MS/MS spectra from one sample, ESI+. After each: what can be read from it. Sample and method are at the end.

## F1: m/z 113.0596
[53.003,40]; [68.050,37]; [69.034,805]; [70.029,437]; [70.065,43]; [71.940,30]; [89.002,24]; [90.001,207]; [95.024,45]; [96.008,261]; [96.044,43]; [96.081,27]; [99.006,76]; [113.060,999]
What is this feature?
Ion formula C6H9O2+; adduct and structure open. tR 6.3 min.

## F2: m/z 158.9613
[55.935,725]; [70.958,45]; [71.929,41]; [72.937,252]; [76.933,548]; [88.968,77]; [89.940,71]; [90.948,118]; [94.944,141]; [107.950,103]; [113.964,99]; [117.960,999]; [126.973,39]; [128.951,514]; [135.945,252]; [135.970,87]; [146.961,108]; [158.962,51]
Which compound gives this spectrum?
Reads as inorganic or metal-containing ion. tR 6.3 min.

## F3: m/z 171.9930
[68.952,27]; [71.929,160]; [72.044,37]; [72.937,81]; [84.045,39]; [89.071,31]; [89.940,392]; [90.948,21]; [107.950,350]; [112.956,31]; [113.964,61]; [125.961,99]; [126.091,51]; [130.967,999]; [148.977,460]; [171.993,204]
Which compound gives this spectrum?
Reads as inorganic or metal-containing ion. tR 6.2 min.

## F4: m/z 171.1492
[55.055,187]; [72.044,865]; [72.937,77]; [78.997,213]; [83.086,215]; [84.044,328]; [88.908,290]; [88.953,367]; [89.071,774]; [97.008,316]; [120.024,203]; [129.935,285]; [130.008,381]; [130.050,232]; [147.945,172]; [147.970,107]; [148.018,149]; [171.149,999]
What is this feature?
Ion formula C9H19N2O+; adduct and structure open. This scan alone may not settle the call. tR 6.2 min.

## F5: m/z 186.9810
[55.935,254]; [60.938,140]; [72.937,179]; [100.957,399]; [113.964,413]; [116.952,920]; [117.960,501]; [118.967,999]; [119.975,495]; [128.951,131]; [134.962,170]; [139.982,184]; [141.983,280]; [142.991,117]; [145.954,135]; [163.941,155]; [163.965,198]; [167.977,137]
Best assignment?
Reads as inorganic or metal-containing ion. tR 6.3 min.

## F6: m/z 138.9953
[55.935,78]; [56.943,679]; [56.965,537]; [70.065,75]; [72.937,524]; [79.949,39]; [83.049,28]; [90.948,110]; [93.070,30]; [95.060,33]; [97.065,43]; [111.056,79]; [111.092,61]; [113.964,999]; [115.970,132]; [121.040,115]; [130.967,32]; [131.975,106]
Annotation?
Reads as inorganic or metal-containing ion. tR 6.2 min.

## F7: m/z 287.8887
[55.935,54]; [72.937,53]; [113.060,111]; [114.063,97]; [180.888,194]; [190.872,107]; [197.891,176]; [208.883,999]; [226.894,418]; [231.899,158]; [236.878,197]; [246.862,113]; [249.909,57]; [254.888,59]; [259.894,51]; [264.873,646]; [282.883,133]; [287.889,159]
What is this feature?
Reads as inorganic or metal-containing ion. tR 6.3 min.

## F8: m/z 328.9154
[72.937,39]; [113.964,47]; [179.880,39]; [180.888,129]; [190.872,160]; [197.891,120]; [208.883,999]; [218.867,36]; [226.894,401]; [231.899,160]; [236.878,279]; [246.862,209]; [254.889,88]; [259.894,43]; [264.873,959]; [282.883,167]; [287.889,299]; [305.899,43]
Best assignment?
Reads as inorganic or metal-containing ion. tR 6.2 min.

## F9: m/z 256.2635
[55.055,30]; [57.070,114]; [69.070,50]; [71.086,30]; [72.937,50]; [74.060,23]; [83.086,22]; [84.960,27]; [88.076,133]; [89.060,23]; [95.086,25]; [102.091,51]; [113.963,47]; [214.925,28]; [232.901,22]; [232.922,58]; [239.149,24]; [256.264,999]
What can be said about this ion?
Likely formula C16H33NO ([M+H]+, ion C16H34NO+). tR 6.3 min.
Peaks:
  m/z 55.055 C4H7+
  m/z 57.070 C4H9+
  m/z 69.070 C5H9+
  m/z 71.086 C5H11+
  m/z 74.060 C3H8NO+
  m/z 83.086 C6H11+
  m/z 88.076 C4H10NO+
  m/z 95.086 C7H11+
  m/z 102.091 C5H12NO+
  m/z 256.264 C16H34NO+ precursor

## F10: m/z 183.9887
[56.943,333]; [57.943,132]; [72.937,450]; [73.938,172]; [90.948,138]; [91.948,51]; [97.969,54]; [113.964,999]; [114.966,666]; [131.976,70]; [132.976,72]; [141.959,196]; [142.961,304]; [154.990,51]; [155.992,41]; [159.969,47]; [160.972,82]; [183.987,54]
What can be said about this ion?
Reads as inorganic or metal-containing ion. tR 6.3 min.

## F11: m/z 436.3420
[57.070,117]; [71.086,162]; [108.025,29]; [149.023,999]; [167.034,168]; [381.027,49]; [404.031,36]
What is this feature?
Likely formula C26H42O4 ([M+NH4]+, ion C26H46NO4+). Likely class: Benzene and substituted derivatives. tR 6.2 min.
Possible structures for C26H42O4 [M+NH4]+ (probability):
  Dinonyl phthalate, CCCCCCCCCOC(=O)c1ccccc1C(=O)OCCCCCCCCC 0.11
  Octyl decyl phthalate, CCCCCCCCCCOC(=O)c1ccccc1C(=O)OCCCCCCCC 0.05
  1-O-heptyl 2-O-undecyl benzene-1,2-dicarboxylate, CCCCCCCCCCCOC(=O)c1ccccc1C(=O)OCCCCCCC 0.04
  bis(2-ethylheptyl) benzene-1,2-dicarboxylate, CCCCCC(CC)COC(=O)c1ccccc1C(=O)OCC(CC)CCCCC 0.03
  something else 0.77
Peaks:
  m/z 57.070 C4H9+
  m/z 71.086 C5H11+
  m/z 149.023 C8H5O3+
  m/z 167.034 C8H7O4+

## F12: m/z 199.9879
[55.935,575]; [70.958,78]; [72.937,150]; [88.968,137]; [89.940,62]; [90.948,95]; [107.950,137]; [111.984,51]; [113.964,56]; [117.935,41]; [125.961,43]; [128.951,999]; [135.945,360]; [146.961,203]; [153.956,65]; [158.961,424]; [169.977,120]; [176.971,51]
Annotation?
Reads as inorganic or metal-containing ion. tR 6.3 min.

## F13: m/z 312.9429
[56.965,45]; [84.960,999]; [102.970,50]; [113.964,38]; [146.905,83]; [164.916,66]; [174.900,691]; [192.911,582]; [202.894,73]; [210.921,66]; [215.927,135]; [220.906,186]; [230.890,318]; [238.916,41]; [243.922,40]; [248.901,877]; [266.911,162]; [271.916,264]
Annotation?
Reads as inorganic or metal-containing ion. tR 6.2 min.

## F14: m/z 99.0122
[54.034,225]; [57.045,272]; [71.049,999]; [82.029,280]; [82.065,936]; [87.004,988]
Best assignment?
Low-mass fragments fit 54.034 C3H4N+. No confident formula. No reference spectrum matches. tR 6.3 min.

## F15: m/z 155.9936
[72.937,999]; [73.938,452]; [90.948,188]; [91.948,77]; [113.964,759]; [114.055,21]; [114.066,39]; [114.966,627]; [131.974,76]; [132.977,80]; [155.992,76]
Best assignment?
Reads as inorganic or metal-containing ion. tR 6.2 min.

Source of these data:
Instrument: Q Exactive
Run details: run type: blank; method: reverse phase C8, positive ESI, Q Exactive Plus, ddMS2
Dataset: Mice GIMap Large-Intestine Positive
Accession: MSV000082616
